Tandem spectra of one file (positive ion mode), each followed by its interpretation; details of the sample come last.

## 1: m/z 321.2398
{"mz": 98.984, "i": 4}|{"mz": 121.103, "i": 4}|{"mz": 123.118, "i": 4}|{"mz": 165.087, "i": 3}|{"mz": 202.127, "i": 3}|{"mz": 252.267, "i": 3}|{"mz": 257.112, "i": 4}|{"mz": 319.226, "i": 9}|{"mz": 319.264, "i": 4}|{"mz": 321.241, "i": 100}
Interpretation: Ion formula C20H33O3+; adduct and structure open. This scan alone may not settle the call. RT = 4.8 min

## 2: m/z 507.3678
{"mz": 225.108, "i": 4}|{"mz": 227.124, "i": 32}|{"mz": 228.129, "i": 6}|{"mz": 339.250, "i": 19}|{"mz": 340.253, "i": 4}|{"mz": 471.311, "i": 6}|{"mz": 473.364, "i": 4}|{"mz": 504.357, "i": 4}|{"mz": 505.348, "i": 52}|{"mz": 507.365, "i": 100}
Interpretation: Tentative composition C28H52NaO6+. This scan alone may not settle the call. RT = 5.0 min

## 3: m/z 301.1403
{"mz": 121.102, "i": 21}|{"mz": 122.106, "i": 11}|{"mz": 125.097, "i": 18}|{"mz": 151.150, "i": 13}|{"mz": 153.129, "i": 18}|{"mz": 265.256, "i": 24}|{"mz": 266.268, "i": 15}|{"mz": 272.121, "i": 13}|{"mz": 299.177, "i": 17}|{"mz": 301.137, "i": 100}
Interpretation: Tentative composition C16H22NaO4+. This scan alone may not settle the call. RT = 4.7 min

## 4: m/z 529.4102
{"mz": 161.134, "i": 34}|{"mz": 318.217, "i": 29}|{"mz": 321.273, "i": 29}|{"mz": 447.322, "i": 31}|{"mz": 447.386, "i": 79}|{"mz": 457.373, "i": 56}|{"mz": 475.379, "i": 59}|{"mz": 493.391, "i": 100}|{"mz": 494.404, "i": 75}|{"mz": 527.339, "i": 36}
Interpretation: Precursor loses 2 H2O to 493.391, 3 H2O to 475.379. Tentative composition C30H57O7+. RT = 4.9 min

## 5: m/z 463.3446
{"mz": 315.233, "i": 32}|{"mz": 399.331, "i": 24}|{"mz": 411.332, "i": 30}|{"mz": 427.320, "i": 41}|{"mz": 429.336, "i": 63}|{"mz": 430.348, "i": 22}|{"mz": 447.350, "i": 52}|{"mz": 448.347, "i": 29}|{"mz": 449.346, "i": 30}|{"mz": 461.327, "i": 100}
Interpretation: Precursor loses 2 H2O to 427.320, CH2O2 + H2O to 399.331. Tentative composition C28H47O5+. This scan alone may not settle the call. RT = 4.9 min

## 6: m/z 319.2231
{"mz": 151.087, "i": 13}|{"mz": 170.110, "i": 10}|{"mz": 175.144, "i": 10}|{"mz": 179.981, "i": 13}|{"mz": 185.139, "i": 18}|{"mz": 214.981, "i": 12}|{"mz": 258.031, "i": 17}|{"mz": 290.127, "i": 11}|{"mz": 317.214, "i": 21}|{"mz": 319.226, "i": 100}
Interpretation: Tentative composition C20H31O3+. This scan alone may not settle the call. RT = 4.7 min

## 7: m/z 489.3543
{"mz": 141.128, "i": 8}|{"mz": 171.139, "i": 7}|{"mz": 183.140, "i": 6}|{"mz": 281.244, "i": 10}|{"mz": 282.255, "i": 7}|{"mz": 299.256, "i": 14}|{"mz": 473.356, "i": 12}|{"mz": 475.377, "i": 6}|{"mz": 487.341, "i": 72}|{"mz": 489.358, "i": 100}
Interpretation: Ion formula C30H49O5+; adduct and structure open. This scan alone may not settle the call. RT = 5.1 min

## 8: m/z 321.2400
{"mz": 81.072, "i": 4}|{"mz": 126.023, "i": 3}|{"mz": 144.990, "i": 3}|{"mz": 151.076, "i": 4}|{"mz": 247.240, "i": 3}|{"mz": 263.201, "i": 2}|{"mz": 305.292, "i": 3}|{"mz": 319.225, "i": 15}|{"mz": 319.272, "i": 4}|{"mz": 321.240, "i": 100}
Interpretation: Precursor loses C2H2O3 to 247.240. Ion formula C20H33O3+; adduct and structure open. This scan alone may not settle the call. RT = 4.8 min

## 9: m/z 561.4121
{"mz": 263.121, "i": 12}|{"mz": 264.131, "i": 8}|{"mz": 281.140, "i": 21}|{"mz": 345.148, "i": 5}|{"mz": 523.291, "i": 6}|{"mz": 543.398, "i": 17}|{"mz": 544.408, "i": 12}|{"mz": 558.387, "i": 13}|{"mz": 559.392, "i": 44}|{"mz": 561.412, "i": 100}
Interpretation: Precursor loses H2O to 543.398. Formula candidates: C29H57N2O8+ (score 0.34, explains 62%). RT = 4.9 min

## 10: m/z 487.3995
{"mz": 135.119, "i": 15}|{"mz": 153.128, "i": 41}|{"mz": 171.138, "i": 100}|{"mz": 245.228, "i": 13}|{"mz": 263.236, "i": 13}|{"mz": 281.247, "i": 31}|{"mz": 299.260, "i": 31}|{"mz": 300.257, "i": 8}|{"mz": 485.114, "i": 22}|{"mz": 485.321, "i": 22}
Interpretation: Fragment formulas: 281.247 C18H33O2+, 171.138 C10H19O2+, 153.128 C10H17O+. Tentative composition C28H55O6+. Class: Fatty Acyls. Confidence 0.72. RT = 5.1 min

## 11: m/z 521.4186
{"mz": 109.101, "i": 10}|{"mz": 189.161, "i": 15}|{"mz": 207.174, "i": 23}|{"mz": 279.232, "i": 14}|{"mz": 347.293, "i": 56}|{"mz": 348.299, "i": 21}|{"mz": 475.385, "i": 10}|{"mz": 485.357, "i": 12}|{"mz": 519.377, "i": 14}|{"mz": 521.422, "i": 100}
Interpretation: Tentative composition C32H57O5+. This scan alone may not settle the call. Confidence 0.81. RT = 5.0 min.
Candidates for C32H56O5 [M+H]+, with the chance of each: CCCCCCCCOC(=O)CCC(C)C1CCC2C3C(O)CC4CC(O)CCC4(C)C3CC(O)C12C, p=0.11; not listed, p=0.89

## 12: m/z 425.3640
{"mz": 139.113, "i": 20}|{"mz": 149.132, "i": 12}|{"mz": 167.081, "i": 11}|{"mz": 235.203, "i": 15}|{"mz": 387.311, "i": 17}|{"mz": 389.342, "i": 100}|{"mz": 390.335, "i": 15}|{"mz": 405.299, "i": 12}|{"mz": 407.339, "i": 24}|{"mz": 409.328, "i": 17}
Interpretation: Precursor loses 2 H2O to 389.342. Tentative composition C26H49O4+. Class: Fatty Acyls. Confidence 0.55. RT = 4.9 min

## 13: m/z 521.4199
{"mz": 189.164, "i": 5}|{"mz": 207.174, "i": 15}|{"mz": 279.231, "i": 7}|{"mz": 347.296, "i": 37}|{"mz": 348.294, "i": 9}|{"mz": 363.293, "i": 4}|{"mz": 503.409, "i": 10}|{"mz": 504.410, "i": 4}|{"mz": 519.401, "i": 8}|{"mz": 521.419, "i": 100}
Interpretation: Precursor loses H2O to 503.409. Assigned ions: 503.409 C32H55O4+, 363.293 C23H39O3+, 347.296 C23H39O2+, 279.231 C18H31O2+, 207.174 C14H23O+, 189.164 C14H21+. Tentative composition C32H57O5+. Confidence 0.53. RT = 4.9 min

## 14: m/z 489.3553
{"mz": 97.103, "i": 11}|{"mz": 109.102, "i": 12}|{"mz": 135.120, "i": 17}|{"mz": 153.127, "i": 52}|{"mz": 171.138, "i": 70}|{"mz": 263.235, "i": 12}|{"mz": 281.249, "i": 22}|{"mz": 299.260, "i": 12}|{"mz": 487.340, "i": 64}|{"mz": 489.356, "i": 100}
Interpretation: Ion formula C30H49O5+; adduct and structure open. This scan alone may not settle the call. Confidence 0.94. RT = 5.1 min.
Candidates for C30H48O5 [M+H]+, with the chance of each: euscaphic acid, CC1CCC2(C(=O)O)CCC3(C)C(=CCC4C5(C)CC(O)C(O)C(C)(C)C5CCC43C)C2C1(C)O, p=0.16; Asiatic Acid, CC1CCC2(C(=O)O)CCC3(C)C(=CCC4C5(C)CC(O)C(O)C(C)(CO)C5CCC43C)C2C1C, p=0.03; not listed, p=0.81

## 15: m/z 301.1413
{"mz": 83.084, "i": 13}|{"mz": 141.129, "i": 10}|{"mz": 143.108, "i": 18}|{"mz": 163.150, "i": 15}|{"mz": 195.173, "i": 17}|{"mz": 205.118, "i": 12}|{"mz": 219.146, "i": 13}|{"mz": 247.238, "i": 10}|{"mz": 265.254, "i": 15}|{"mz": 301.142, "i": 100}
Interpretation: Tentative composition C16H22NaO4+. This scan alone may not settle the call. RT = 4.7 min

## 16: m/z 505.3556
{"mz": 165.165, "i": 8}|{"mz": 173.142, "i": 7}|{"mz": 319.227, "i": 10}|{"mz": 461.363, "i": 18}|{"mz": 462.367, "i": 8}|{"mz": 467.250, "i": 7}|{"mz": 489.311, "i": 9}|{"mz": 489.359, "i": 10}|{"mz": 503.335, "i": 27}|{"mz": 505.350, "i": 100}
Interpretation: Precursor loses CO2 to 461.363. Tentative composition C28H50NaO6+. This scan alone may not settle the call. RT = 4.8 min

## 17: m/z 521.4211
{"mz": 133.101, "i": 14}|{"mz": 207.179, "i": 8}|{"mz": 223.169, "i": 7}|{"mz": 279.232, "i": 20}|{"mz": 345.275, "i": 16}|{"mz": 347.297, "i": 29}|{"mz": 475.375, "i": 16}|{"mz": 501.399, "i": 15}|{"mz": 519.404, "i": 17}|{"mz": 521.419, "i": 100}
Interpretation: Tentative composition C32H57O5+. This scan alone may not settle the call. Confidence 0.81. RT = 4.9 min.
Candidates for C32H56O5 [M+H]+, with the chance of each: CCCCCCCCOC(=O)CCC(C)C1CCC2C3C(O)CC4CC(O)CCC4(C)C3CC(O)C12C, p=0.11; not listed, p=0.89

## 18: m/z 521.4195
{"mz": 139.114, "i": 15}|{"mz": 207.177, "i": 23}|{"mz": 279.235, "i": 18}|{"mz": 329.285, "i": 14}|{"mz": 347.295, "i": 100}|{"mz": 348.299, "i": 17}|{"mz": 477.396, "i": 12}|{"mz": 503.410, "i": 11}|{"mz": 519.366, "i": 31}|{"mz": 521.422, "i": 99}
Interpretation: Precursor loses H2O to 503.410. Tentative composition C32H57O5+. This scan alone may not settle the call. Confidence 0.77. RT = 5.0 min.
Candidates for C32H56O5 [M+H]+, with the chance of each: CCCCCCCCOC(=O)CCC(C)C1CCC2C3C(O)CC4CC(O)CCC4(C)C3CC(O)C12C, p=0.11; not listed, p=0.89

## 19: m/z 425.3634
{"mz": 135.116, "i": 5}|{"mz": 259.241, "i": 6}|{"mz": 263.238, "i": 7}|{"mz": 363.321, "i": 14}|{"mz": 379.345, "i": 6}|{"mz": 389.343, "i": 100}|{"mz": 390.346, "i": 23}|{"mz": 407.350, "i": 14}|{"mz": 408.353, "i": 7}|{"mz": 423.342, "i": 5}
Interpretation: Precursor loses H2O to 407.350, 2 H2O to 389.343. Fragment formulas: 407.350 C26H47O3+, 389.343 C26H45O2+, 263.238 C18H31O+. Tentative composition C26H49O4+. Confidence 0.58. RT = 5.0 min

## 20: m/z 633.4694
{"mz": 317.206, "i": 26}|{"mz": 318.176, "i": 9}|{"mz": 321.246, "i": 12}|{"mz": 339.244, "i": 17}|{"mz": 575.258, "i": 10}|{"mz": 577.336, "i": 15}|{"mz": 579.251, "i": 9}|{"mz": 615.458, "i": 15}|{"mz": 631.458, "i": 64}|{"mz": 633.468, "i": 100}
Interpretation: Precursor loses H2O to 615.458. Formula candidates: C33H65N2O9+ (score 0.14, explains 65%). RT = 5.0 min

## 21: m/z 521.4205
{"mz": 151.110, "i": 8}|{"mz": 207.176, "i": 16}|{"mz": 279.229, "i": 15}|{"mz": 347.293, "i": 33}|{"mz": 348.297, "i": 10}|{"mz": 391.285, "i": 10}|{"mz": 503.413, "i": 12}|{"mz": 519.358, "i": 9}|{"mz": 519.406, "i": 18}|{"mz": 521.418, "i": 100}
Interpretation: Precursor loses H2O to 503.413. Tentative composition C32H57O5+. Confidence 0.57. RT = 5.0 min

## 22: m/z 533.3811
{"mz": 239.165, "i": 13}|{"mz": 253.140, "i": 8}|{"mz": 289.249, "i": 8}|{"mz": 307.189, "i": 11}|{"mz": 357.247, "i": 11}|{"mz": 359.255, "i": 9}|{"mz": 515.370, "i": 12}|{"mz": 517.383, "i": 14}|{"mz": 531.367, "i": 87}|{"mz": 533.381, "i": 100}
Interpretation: Precursor loses H2O to 515.370. Formula candidates: C27H53N2O8+ (score 0.47, explains 88%). RT = 5.1 min

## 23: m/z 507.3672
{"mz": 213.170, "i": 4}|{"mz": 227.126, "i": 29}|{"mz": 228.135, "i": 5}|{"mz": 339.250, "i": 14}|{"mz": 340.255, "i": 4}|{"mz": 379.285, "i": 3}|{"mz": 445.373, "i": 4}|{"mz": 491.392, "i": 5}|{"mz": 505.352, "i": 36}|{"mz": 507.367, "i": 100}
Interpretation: Tentative composition C28H52NaO6+. This scan alone may not settle the call. RT = 5.0 min

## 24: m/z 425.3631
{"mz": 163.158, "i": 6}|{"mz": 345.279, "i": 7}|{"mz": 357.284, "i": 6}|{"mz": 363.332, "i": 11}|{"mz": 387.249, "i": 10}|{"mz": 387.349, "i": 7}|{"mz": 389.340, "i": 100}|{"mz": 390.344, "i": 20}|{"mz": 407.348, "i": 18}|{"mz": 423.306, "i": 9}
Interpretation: Precursor loses 2 H2O to 389.340. Ion formula C26H49O4+; adduct and structure open. This scan alone may not settle the call. Confidence 0.93. RT = 4.9 min

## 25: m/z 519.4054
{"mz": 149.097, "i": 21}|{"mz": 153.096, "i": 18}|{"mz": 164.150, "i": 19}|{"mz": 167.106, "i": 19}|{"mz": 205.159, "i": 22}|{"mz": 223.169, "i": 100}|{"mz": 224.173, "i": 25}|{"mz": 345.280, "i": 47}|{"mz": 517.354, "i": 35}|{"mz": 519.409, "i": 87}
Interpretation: Tentative composition C32H55O5+. Confidence 0.55. RT = 4.9 min

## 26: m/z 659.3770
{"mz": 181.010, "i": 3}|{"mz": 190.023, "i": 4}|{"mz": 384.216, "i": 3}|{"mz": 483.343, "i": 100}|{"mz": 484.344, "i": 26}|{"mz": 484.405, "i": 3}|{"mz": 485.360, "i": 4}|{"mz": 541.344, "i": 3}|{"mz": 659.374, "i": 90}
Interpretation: Precursor loses C6H8O6 to 483.343. Tentative composition C35H56NaO10+. This scan alone may not settle the call. Confidence 0.81. RT = 4.7 min

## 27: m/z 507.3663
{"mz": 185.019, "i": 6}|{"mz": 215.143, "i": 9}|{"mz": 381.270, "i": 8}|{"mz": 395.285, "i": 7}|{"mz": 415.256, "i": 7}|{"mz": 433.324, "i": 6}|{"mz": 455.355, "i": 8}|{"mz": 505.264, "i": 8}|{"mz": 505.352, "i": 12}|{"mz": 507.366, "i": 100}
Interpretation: Tentative composition C30H51O6+. This scan alone may not settle the call. RT = 4.6 min

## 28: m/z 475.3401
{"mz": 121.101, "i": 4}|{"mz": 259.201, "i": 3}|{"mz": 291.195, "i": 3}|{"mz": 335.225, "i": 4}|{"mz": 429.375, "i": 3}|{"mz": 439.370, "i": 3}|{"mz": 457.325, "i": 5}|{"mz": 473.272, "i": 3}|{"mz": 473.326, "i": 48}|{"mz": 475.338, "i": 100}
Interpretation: Tentative composition C29H47O5+. This scan alone may not settle the call. RT = 5.1 min

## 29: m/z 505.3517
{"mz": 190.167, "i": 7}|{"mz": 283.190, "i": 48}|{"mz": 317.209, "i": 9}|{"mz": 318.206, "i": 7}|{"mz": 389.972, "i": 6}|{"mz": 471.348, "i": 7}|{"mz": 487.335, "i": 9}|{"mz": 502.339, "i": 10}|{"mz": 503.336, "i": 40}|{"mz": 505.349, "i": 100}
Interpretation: Tentative composition C28H50NaO6+. This scan alone may not settle the call. RT = 4.8 min

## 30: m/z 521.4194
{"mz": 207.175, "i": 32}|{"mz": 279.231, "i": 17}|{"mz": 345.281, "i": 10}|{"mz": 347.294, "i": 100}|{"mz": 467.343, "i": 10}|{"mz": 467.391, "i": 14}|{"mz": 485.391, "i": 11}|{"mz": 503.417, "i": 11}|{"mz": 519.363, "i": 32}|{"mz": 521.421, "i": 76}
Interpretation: Precursor loses 3 H2O to 467.391. Tentative composition C32H57O5+. This scan alone may not settle the call. Confidence 0.78. RT = 5.1 min.
Candidates for C32H56O5 [M+H]+, with the chance of each: CCCCCCCCOC(=O)CCC(C)C1CCC2C3C(O)CC4CC(O)CCC4(C)C3CC(O)C12C, p=0.11; not listed, p=0.89

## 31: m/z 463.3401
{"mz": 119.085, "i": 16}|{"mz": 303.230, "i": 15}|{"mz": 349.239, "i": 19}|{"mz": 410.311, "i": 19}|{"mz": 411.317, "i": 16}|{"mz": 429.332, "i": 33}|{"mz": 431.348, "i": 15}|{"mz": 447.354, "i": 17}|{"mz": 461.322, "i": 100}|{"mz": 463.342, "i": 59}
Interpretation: Tentative composition C28H47O5+. This scan alone may not settle the call. RT = 4.9 min

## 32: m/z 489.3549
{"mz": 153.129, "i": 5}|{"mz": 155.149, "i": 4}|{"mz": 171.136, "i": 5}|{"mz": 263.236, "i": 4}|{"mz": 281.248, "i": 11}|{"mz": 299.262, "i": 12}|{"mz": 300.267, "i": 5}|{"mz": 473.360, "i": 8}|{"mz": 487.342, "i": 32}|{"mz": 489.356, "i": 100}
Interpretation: Ion formula C30H49O5+; adduct and structure open. This scan alone may not settle the call. RT = 5.1 min

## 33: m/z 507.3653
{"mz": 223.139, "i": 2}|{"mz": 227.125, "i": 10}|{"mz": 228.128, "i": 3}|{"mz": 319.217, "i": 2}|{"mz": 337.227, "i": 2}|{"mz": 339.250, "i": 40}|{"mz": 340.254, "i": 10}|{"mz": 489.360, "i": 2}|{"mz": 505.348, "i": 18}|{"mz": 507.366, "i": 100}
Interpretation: Tentative composition C28H52NaO6+. This scan alone may not settle the call. Confidence 0.69. RT = 5.0 min

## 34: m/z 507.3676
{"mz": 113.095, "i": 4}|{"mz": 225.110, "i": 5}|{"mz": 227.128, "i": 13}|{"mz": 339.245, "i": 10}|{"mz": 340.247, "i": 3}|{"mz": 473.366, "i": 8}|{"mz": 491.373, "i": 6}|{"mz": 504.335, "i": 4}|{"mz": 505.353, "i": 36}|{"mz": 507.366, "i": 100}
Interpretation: Tentative composition C28H52NaO6+. This scan alone may not settle the call. RT = 5.0 min

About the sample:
Organism: Homo sapiens
MS platform: maXis
Preparation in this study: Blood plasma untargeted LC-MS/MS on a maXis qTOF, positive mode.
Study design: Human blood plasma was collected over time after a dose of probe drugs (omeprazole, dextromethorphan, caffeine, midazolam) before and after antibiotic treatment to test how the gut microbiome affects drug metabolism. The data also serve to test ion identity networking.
Run details: material: blood plasma; method: LC-MS/MS positive mode maXis; clinical group: after antibiotics; time: 360 min after dosing; treatment: probe drugs (omeprazole, dextromethorphan, caffeine, midazolam)
Data set: INN - Drug Metabolism Blood
